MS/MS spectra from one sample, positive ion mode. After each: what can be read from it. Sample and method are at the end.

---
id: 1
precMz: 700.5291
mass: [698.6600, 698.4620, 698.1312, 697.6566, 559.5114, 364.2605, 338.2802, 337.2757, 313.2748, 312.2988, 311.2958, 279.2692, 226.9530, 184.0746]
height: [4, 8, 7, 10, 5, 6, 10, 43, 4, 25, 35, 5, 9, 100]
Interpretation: Best ion formula, uncertain: C39H75NO7P+. Retention 557 s.
Assigned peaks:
  559.5114 C37H67O3+
  337.2757 C21H37O3+
  311.2958 C20H39O2+
  279.2692 C19H35O+
  184.0746 C5H15NO4P+

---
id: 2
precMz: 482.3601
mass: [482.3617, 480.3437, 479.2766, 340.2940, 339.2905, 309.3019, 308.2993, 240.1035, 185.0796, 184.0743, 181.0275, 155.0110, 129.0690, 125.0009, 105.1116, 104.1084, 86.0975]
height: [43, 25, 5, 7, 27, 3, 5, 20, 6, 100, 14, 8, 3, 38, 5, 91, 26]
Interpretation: Likely the lipid LPC O-16:0 (C24H52NO6P, [M+H]+). Retention 397 s.
Assigned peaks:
  482.3617 C24H53NO6P+ precursor
  339.2905 C21H39O3+
  184.0743 C5H15NO4P+
  181.0275 C5H10O5P+
  155.0110 C3H8O5P+
  125.0009 C2H6O4P+
  104.1084 C5H14NO+
  86.0975 C5H12N+

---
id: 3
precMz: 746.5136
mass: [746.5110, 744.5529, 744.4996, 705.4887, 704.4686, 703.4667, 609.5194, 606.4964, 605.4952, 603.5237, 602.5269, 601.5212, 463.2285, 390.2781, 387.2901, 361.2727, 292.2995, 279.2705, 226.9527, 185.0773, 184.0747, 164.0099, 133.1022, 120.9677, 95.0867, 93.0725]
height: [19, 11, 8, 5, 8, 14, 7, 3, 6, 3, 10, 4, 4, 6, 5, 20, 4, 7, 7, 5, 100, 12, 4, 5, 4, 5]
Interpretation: Best ion formula, uncertain: C41H74NNaO7P+. Retention 545 s.
Assigned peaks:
  746.5110 C41H74NNaO7P+ precursor
  704.4686 C38H68NNaO7P+
  605.4952 C39H66NaO3+
  463.2285 C23H37NaO6P+
  387.2901 C23H40NaO3+
  361.2727 C21H38NaO3+
  279.2705 C19H35O+
  164.0099 C2H8NNaO4P+
  133.1022 C10H13+
  95.0867 C7H11+

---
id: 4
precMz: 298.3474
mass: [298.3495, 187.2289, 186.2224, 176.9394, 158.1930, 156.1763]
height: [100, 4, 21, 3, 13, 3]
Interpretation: Composition C20H44N+; not identified further. A better scan would help confirm this. Retention 405 s.
Assigned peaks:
  298.3495 C20H44N+ precursor
  186.2224 C12H28N+
  156.1763 C10H22N+

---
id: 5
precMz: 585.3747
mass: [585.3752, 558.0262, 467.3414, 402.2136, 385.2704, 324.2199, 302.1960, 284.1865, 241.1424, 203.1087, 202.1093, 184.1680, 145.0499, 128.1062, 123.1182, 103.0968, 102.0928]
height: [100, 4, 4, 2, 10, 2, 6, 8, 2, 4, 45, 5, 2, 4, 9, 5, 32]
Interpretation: By mass alone: 123.1182 C9H15+, 102.0928 C5H12NO+. Formula: undetermined. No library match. Retention 158 s.

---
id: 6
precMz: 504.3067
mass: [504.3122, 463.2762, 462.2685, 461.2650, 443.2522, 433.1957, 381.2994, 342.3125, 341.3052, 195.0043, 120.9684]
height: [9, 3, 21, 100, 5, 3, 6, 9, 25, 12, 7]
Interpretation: Composition C23H48NNaO7P+; not identified further. A better scan would help confirm this. Retention 419 s.

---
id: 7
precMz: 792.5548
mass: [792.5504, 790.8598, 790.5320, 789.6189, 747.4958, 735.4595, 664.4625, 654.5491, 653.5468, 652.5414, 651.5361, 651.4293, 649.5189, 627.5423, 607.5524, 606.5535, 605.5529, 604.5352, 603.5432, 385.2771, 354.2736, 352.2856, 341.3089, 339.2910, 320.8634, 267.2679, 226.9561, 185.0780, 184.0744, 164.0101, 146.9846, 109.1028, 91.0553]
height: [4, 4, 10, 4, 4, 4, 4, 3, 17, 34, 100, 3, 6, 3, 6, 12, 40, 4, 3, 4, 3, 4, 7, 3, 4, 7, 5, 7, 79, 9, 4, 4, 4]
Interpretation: Composition C45H79NO8P+; not identified further. Retention 558 s.
Assigned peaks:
  607.5524 C42H71O2+
  605.5529 C39H73O4+
  341.3089 C21H41O3+
  184.0744 C5H15NO4P+
  146.9846 C4H4O4P+

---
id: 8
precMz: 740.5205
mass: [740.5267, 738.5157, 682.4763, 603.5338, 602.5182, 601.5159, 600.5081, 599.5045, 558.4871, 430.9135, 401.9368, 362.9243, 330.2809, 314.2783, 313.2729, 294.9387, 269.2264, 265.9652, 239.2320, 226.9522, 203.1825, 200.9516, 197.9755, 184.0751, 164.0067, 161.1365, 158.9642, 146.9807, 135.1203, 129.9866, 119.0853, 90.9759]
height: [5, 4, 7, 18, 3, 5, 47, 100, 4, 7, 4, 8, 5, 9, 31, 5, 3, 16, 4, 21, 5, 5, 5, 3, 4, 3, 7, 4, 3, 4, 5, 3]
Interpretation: Composition C41H75NO8P+; not identified further. A better scan would help confirm this. Retention 729 s.

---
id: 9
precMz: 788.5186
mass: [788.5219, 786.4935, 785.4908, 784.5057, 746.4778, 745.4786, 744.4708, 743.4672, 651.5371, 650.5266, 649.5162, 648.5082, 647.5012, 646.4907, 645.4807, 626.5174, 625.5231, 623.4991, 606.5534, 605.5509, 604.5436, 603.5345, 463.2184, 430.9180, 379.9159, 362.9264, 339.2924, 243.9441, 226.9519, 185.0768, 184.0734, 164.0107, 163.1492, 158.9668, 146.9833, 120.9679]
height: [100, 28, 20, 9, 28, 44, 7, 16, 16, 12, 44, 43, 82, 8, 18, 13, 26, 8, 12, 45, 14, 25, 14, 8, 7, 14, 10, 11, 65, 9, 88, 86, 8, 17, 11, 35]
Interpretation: Best ion formula, uncertain: C43H76NNaO8P+. This ion alone may not settle the call. Retention 729 s.

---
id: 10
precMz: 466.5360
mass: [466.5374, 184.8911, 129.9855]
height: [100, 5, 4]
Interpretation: Likely inorganic or metal-containing ion. Retention 565 s.

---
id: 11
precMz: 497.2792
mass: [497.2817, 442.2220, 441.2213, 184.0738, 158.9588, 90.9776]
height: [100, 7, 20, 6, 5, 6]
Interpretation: Tentatively Cc1c(C)c(S(=O)(=O)NC(N)=NCCCC(N)C(=O)OC(C)(C)C)c(C)c2c1OC(C)(C)CC2 (C24H40N4O5S, [M+H]+). A better scan would help confirm this. Retention 466 s.
Chance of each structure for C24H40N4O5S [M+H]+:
  0.53 Cc1c(C)c(S(=O)(=O)NC(N)=NCCCC(N)C(=O)OC(C)(C)C)c(C)c2c1OC(C)(C)CC2
  0.47 something else
Assigned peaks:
  497.2817 C24H41N4O5S+ precursor
  441.2213 C20H33N4O5S+
  184.0738 C7H10N3O3+

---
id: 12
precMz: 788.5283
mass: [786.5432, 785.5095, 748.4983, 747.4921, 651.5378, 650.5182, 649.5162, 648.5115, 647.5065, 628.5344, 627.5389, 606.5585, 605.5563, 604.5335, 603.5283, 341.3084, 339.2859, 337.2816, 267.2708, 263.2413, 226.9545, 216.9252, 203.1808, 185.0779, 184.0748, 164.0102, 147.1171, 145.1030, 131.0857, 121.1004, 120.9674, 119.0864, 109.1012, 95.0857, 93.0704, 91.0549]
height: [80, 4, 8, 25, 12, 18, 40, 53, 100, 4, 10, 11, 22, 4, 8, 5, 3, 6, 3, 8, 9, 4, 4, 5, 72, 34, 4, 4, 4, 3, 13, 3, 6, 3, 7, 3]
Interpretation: Best ion formula, uncertain: C45H75NO8P+. Retention 579 s.

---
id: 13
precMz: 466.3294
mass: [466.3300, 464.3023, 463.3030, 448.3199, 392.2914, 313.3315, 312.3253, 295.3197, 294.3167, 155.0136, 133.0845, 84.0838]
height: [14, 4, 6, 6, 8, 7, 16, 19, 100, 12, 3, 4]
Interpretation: Likely the lipid LPE O-18:1 (C23H48NO6P, [M+H]+). A better scan would help confirm this. Retention 430 s.
Assigned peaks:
  466.3300 C23H49NO6P+ precursor
  448.3199 C23H47NO5P+
  294.3167 C20H40N+

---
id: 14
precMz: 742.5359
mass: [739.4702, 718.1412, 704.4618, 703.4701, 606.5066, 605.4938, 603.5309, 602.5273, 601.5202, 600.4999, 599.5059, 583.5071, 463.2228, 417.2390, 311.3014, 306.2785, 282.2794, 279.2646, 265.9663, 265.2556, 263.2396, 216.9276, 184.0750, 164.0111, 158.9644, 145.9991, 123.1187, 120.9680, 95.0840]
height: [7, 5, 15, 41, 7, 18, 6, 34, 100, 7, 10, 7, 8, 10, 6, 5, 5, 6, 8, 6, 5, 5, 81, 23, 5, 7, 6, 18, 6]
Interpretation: Composition C41H77NO8P+; not identified further. Retention 529 s.

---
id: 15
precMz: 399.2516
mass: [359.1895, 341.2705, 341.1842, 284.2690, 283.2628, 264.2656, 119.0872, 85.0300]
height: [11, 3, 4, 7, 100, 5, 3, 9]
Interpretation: Composition C18H40O7P+; not identified further. This ion alone may not settle the call. Some main peaks are unassigned, so the spectrum may be mixed. Retention 405 s.

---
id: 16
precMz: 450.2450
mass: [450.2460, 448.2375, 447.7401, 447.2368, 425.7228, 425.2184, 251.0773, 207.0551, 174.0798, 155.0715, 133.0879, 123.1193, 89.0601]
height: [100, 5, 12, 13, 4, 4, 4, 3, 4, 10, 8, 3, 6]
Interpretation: By mass alone: 133.0879 C6H13O3+, 89.0601 C4H9O2+. Often a marker: 133.0879 (polyethylene glycol unit), 89.0601 (polyethylene glycol unit); isomers are possible. Formula: undetermined. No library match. Retention 226 s.

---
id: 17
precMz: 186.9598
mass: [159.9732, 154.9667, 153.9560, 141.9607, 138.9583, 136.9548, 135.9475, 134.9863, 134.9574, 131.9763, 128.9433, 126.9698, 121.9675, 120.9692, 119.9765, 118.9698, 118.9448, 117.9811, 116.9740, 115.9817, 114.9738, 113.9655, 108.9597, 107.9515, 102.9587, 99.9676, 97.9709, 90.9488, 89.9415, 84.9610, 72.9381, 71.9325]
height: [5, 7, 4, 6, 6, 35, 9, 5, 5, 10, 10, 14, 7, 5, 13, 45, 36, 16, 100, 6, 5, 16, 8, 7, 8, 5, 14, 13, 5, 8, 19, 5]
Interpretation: Likely inorganic or metal-containing ion. Retention 751 s.

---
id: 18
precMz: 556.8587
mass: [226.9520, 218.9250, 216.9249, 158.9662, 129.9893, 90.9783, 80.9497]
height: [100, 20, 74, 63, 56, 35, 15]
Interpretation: Likely inorganic or metal-containing ion. Retention 690 s.

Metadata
Sample origin: Mus musculus
MS platform: impact
Preparation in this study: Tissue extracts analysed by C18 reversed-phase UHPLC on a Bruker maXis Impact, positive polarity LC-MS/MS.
Sample metadata: treatment: Trichomonas colonization; material: vagina; method: C18 RP-UHPLC positive maXis Impact
Accession: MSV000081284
